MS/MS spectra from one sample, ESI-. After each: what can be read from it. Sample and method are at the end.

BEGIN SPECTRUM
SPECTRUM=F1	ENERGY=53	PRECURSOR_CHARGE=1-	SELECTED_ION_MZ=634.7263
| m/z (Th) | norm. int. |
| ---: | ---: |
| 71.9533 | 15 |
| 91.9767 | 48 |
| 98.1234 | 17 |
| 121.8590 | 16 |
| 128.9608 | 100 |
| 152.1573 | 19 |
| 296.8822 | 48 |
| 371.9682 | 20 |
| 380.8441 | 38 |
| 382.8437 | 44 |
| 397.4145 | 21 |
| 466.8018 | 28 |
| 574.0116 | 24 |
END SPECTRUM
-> Reads as inorganic or metal-containing ion. It comes off at 10.6 min.

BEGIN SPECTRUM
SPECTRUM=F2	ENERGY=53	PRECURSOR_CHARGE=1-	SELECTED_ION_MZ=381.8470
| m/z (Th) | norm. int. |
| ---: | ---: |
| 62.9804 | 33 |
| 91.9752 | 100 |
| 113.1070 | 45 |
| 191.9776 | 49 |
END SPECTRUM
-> Reads as inorganic or metal-containing ion. It comes off at 10.7 min.

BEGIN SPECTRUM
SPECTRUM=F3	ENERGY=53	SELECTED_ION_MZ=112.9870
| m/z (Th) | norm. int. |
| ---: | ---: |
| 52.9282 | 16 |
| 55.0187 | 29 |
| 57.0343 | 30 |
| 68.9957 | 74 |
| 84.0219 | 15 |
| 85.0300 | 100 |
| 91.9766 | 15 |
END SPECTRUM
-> No formula scored well. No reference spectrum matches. It comes off at 10.7 min.

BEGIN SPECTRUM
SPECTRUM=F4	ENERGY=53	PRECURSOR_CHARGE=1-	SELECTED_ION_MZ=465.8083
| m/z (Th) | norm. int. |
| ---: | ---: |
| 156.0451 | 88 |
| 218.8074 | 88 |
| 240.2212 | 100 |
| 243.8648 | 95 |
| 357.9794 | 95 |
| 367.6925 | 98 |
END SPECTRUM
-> Reads as inorganic or metal-containing ion. It comes off at 10.7 min.

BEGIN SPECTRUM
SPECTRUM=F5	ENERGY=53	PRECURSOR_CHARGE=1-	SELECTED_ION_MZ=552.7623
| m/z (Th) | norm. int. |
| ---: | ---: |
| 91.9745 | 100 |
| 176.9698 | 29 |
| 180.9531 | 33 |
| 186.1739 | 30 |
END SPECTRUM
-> Reads as inorganic or metal-containing ion. It comes off at 10.7 min.

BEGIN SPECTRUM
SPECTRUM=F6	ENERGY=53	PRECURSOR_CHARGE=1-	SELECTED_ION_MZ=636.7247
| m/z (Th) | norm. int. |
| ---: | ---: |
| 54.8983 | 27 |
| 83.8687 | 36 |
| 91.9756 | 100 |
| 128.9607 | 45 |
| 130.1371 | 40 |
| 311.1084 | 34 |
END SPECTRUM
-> Reads as inorganic or metal-containing ion. It comes off at 10.7 min.

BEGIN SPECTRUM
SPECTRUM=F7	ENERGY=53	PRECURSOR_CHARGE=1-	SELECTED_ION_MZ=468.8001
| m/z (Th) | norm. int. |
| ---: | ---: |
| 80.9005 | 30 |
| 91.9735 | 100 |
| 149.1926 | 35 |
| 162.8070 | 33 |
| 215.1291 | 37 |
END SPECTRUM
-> Reads as inorganic or metal-containing ion. It comes off at 10.7 min.

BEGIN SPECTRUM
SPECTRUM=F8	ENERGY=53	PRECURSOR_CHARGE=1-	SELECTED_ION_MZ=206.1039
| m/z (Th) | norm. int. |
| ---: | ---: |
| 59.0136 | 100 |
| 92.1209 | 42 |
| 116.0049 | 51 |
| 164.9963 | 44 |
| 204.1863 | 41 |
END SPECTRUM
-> Best ion formula, uncertain: C8H16NO5-. This scan alone may not settle the call. Some main peaks are unassigned, so the spectrum may be mixed. It comes off at 10.8 min.

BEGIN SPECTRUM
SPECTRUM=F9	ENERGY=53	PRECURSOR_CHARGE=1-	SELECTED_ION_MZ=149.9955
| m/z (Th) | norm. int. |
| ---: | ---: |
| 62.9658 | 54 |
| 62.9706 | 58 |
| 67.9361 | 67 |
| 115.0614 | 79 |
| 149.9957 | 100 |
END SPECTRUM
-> Reads as inorganic or metal-containing ion. It comes off at 10.8 min.

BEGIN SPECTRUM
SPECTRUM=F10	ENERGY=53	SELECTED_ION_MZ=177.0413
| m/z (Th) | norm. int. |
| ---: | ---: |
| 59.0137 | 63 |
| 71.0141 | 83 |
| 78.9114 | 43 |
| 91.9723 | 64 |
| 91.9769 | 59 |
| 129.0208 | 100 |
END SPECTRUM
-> Best ion formula, uncertain: C7H5N4O2-. It comes off at 10.8 min.

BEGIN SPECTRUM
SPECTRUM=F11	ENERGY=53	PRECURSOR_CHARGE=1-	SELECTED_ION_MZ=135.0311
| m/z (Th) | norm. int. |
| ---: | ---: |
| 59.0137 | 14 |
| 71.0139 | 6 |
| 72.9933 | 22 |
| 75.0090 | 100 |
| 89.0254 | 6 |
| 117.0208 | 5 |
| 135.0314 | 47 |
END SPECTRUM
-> No formula scored well. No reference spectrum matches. It comes off at 10.8 min.

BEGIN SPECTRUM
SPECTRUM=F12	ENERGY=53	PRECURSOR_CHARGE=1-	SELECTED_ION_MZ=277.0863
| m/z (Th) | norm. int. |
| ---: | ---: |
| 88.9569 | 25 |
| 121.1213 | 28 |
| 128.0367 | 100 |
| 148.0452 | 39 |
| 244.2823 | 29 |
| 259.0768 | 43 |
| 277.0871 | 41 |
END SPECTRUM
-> The ion is C10H17N2O5S-. This scan alone may not settle the call. It comes off at 10.8 min.
Peak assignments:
128.0367 C5H6NO3-
148.0452 C5H10NO2S-
259.0768 C10H15N2O4S-
277.0871 C10H17N2O5S- (precursor)

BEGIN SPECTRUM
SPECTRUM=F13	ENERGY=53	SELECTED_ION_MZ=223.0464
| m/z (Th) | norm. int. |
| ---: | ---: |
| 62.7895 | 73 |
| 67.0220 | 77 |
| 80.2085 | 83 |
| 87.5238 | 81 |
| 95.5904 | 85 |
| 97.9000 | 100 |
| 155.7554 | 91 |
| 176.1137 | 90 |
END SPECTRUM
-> Best ion formula, uncertain: C8H7N4O4-. This ion alone may not settle the call. Some main peaks are unassigned, so the spectrum may be mixed. It comes off at 10.9 min.

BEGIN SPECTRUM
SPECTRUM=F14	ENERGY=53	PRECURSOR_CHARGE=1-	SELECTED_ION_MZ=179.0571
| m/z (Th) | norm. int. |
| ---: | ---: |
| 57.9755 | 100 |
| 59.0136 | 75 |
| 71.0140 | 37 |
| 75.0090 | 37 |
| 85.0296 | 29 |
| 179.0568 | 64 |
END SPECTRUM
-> Best ion formula, uncertain: C7H7N4O2-. This scan alone may not settle the call. It comes off at 10.9 min.
Peak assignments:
59.0136 C2H3O2-
71.0140 C3H3O2-
85.0296 C4H5O2-
179.0568 C7H7N4O2- (precursor)

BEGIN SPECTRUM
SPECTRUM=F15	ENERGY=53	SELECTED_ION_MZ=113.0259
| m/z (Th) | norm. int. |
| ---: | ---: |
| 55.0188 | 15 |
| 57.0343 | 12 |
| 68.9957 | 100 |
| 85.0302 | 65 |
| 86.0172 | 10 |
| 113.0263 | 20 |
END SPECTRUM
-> No formula scored well. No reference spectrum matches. The spectrum may be mixed. It comes off at 10.9 min.

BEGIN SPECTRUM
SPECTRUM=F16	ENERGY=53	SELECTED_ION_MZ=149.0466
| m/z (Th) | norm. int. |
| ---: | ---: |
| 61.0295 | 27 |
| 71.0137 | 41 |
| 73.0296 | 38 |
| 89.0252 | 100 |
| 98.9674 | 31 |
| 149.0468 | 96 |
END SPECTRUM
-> Best ion formula, uncertain: C6H5N4O-. It comes off at 10.9 min.

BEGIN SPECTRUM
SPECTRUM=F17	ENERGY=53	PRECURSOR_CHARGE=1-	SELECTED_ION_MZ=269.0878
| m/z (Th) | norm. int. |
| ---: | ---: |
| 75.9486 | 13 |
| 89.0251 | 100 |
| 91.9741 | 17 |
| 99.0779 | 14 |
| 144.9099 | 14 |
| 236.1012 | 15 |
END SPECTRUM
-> Best ion formula, uncertain: C9H17O9-. It comes off at 10.9 min.
Peak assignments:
89.0251 C3H5O3-

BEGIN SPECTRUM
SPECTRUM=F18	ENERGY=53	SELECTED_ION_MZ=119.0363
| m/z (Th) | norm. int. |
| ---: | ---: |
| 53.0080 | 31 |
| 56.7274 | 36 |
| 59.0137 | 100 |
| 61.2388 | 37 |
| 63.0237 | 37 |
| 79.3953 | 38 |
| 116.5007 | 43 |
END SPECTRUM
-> Best ion formula, uncertain: C5H3N4-. Some main peaks are unassigned, so the spectrum may be mixed. It comes off at 11.0 min.

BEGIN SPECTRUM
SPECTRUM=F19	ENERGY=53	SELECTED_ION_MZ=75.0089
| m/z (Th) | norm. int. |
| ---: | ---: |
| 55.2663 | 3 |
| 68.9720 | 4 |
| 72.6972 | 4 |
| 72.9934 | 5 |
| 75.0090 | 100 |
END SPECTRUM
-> The ion is C2H3O3-. It comes off at 11.0 min.

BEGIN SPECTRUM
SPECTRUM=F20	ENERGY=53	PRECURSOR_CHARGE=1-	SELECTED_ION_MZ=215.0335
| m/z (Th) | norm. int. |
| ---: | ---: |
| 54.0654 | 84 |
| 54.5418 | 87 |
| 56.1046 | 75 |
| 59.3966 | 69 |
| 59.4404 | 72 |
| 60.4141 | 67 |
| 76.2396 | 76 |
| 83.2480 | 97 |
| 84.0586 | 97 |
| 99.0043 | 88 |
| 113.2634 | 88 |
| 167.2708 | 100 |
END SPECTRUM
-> Best ion formula, uncertain: C7H8ClN4O2-. This ion alone may not settle the call. Some main peaks are unassigned, so the spectrum may be mixed. It comes off at 11.0 min.

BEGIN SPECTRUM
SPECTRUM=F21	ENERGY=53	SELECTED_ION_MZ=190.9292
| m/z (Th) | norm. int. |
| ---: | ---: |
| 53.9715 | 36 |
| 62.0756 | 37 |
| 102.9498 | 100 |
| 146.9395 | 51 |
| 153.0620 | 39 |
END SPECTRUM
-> Reads as inorganic or metal-containing ion. It comes off at 11.1 min.

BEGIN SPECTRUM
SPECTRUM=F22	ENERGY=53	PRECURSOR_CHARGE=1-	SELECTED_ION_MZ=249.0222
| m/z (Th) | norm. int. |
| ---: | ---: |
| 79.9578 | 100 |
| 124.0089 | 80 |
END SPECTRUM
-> Best ion formula, uncertain: C12H9O4S-. It comes off at 11.1 min.

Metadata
Sample origin: Rattus norvegicus
MS platform: Thermo Q Exactive Orbitrap
Study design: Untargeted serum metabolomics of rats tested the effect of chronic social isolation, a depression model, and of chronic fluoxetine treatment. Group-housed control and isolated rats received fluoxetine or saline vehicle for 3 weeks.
Sample: material: serum; treatment: vehicle (saline); health: control (group housed); time: 3 weeks treatment; group: Control
Data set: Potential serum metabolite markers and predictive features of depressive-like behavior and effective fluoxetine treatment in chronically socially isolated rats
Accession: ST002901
